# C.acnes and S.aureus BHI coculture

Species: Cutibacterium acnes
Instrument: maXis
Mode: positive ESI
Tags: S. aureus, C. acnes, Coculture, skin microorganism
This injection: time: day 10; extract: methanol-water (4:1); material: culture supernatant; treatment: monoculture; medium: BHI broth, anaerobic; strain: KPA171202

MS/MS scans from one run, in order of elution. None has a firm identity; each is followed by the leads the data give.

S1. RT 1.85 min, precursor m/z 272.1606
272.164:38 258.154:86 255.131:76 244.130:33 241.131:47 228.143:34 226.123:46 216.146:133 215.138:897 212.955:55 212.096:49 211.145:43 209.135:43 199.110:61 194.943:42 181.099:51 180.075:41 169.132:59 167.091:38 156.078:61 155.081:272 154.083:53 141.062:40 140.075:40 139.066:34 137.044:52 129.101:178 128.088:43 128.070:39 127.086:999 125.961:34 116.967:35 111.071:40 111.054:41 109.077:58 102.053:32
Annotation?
Main product ions: 215.138 C10H19N2O3+, 127.086 C6H11N2O+. [M+H]+ of C12H21N3O4; a weak lead is Gly-Pro-Val, CC(C)C(NC(=O)C1CCCN1C(=O)CN)C(=O)O or something close to it.
Chance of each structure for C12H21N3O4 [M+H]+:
  Gly-Pro-Val, CC(C)C(NC(=O)C1CCCN1C(=O)CN)C(=O)O: 0.61
  none of these: 0.39

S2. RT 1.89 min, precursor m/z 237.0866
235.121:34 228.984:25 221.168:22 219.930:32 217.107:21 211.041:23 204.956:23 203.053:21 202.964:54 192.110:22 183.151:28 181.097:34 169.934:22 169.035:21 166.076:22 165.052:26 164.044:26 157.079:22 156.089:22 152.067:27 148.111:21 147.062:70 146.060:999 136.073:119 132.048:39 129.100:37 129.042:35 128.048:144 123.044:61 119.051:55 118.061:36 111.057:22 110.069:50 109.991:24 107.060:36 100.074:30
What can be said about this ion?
Ion C11H13N2O4+, likely [M+H]+ of C11H12N2O4; structure open. This scan alone may not settle the call.

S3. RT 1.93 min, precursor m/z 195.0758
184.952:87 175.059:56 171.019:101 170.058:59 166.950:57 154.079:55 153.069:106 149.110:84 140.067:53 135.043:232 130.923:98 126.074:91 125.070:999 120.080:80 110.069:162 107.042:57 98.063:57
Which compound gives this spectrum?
Main product ions: 135.043 C8H7O2+, 125.070 C6H9N2O+, 120.080 C8H10N+. Ion C9H11N2O3+, likely [M+H]+ of C9H10N2O3; structure open.

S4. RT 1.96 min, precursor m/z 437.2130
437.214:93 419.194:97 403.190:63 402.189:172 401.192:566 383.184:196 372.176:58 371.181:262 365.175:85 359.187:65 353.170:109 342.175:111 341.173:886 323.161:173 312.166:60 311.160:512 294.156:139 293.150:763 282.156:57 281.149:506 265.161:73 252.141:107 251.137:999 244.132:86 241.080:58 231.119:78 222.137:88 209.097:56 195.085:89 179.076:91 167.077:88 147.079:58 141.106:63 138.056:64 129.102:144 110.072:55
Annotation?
Precursor loses 2 H2O to 401.192. Fragments with one fitting formula: 129.102 C6H13N2O+. No confident formula. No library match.

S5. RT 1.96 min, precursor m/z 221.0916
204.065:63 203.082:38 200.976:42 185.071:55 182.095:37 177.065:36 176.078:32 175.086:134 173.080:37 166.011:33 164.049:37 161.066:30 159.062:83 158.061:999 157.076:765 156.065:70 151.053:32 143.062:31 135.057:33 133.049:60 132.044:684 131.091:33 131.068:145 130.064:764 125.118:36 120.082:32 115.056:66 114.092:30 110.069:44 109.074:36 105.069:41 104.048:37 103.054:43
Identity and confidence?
Precursor loses CH2O2 to 175.086, CH2O2 + H2O to 157.076. Main product ions: 157.076 C10H9N2+, 132.044 C8H6NO+, 130.064 C9H8N+. Ion C11H13N2O3+, likely [M+H]+ of C11H12N2O3; structure open.
Chance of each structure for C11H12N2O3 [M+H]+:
  Oxindolylalanine, NC(CC1C(=O)Nc2ccccc21)C(=O)O: 0.39
  2-amino-3-(3-hydroxyindol-3-yl)propanoic acid, NC(CC1(O)C=Nc2ccccc21)C(=O)O: 0.05
  2-(3-amino-2-oxo-3,4-dihydro-1H-quinolin-4-yl)acetic acid, NC1C(=O)Nc2ccccc2C1CC(=O)O: 0.04
  NC1CC2(O)C(O)c3ccccc3N2C1=O (in silico): 0.03
  none of these: 0.49

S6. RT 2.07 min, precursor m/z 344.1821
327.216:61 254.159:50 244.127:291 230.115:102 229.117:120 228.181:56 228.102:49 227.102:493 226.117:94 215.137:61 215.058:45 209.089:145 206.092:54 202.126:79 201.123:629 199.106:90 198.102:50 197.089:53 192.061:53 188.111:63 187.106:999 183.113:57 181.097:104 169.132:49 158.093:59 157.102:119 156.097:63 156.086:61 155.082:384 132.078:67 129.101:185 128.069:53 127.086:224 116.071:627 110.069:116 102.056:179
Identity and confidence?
Best ion formula, uncertain: C15H26N3O6+.

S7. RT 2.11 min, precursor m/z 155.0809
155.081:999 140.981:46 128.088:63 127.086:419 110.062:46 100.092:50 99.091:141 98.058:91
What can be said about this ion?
Precursor loses CO to 127.086. [M+H]+ of C7H10N2O2; a weak lead is Cyclo-prolylglycine, O=C1NCC(=O)N2CCCC12 or something close to it. This scan alone may not settle the call.
Chance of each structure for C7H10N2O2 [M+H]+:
  Cyclo-prolylglycine, O=C1NCC(=O)N2CCCC12: 0.63
  1-prop-2-enylpiperazine-2,5-dione, C=CCN1CC(=O)NCC1=O: 0.16
  4-prop-2-enylpiperazine-2,6-dione, C=CCN1CC(=O)NC(=O)C1: 0.04
  none of these: 0.17

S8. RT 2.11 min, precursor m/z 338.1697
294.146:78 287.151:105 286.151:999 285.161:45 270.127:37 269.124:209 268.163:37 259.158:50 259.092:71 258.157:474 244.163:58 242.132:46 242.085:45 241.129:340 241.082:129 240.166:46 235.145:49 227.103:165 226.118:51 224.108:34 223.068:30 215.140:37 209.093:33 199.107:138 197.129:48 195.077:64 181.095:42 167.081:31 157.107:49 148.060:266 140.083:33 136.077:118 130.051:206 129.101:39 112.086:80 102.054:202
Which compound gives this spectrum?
Fragments with one fitting formula: 112.086 C5H10N3+, 102.054 C4H8NO2+. No confident formula. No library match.

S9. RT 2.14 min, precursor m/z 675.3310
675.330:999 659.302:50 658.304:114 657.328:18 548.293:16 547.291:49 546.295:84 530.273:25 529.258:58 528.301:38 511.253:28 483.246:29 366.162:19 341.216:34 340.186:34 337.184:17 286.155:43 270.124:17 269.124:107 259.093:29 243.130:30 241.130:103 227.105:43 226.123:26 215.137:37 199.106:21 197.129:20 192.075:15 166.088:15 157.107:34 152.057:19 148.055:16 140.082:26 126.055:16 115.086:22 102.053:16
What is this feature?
Precursor loses NH3 to 658.304. Fragments: 658.304 C27H44N7O12+, 547.291 C19H43N6O12+, 529.258 C22H37N6O9+, 259.093 C11H11N6O2+, 227.105 C15H15O2+, 157.107 C6H13N4O+. Ion C27H47N8O12+, likely [M+H]+ of C27H46N8O12; structure open.
Chance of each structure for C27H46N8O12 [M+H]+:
  CC(C)CC(NC(=O)C(CCC(=O)O)NC(=O)C(N)CCCN=C(N)N)C(=O)NC(CCC(=O)O)C(=O)NC(CCC(=O)O)C(=O)O: 0.16
  CCC(C)C(NC(=O)C(CCC(=O)O)NC(=O)C(N)CCCNC(=N)N)C(=O)NC(CCC(=O)O)C(=O)NC(CCC(=O)O)C(=O)O (in silico): 0.05
  none of these: 0.79

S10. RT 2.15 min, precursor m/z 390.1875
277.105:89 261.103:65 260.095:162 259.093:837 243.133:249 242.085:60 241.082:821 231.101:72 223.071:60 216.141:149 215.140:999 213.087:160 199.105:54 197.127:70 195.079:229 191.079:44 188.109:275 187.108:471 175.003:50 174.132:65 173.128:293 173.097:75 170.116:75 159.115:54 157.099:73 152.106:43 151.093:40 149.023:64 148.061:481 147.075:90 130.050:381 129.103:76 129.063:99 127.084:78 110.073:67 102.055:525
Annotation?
Precursor loses C8H13NO5 to 187.108. Assigned ions: 241.082 C10H13N2O5+, 187.108 C8H15N2O3+, 173.128 C8H17N2O2+, 148.061 C5H10NO4+, 130.050 C5H8NO3+, 102.055 C4H8NO2+. Ion C16H28N3O8+, likely [M+H]+ of C16H27N3O8; structure open.
Chance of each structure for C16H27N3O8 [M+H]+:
  Ile-Glu-Glu, CCC(C)C(N)C(=O)NC(CCC(=O)O)C(=O)NC(CCC(=O)O)C(=O)O: 0.08
  Leu-Glu-Glu, CC(C)CC(N)C(=O)NC(CCC(=O)O)C(=O)NC(CCC(=O)O)C(=O)O: 0.08
  none of these: 0.84

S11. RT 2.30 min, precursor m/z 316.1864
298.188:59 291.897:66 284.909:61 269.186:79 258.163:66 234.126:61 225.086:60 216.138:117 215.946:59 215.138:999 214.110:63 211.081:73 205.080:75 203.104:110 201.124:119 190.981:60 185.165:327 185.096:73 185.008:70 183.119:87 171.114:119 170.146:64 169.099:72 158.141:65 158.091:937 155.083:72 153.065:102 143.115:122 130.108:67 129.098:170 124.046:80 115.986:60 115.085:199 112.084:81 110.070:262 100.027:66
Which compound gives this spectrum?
Main product ions: 215.138 C10H19N2O3+, 185.165 C10H21N2O+, 158.091 C6H12N3O2+. Best ion formula, uncertain: C14H26N3O5+.

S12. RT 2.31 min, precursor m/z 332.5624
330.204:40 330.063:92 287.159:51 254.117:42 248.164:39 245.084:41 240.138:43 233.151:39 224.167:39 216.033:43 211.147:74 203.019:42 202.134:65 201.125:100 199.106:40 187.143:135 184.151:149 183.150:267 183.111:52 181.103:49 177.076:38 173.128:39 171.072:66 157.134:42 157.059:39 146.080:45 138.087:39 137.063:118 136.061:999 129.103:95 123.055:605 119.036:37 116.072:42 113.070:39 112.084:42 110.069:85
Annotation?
Fragments with one fitting formula: 123.055 C6H7N2O+. No confident formula. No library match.

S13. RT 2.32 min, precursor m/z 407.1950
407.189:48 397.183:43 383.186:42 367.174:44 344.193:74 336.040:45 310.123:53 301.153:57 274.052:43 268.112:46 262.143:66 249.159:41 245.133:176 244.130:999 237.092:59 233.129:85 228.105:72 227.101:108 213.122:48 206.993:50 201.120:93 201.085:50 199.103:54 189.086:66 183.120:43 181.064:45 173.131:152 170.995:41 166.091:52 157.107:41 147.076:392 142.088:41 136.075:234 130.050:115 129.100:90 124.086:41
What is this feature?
Fragments with one fitting formula: 147.076 C5H11N2O3+, 136.075 C8H10NO+, 130.050 C5H8NO3+. No confident formula. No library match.

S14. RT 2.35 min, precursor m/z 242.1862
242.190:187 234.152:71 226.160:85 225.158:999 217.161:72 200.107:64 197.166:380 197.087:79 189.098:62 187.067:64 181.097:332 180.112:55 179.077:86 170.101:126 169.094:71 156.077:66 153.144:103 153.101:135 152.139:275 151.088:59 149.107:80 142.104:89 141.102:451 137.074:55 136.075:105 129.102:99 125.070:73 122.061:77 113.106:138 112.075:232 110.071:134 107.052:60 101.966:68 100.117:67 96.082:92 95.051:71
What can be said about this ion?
Precursor loses NH3 to 225.158. Fragments with one fitting formula: 141.102 C7H13N2O+, 129.102 C6H13N2O+, 125.070 C6H9N2O+, 113.106 C6H13N2+. No confident formula. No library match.

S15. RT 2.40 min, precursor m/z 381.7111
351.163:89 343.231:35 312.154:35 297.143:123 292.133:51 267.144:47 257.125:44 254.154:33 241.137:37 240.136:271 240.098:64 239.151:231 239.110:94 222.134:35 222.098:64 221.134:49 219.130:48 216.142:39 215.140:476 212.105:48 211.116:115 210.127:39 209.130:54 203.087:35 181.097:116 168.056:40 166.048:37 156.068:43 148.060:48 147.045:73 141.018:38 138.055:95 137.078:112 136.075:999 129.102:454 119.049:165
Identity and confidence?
Fragments with one fitting formula: 138.055 C7H8NO2+, 136.075 C8H10NO+, 129.102 C6H13N2O+. No confident formula. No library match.

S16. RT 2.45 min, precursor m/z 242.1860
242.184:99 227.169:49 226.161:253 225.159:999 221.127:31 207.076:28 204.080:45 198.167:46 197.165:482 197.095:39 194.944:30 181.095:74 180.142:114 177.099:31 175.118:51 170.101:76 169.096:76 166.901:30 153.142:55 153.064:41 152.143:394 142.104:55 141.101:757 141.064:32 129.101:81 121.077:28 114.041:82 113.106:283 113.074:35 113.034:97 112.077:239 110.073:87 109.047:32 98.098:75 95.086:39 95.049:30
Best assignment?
Precursor loses NH3 to 225.159. Fragments with one fitting formula: 152.143 C10H18N+, 113.034 C4H5N2O2+. No confident formula. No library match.
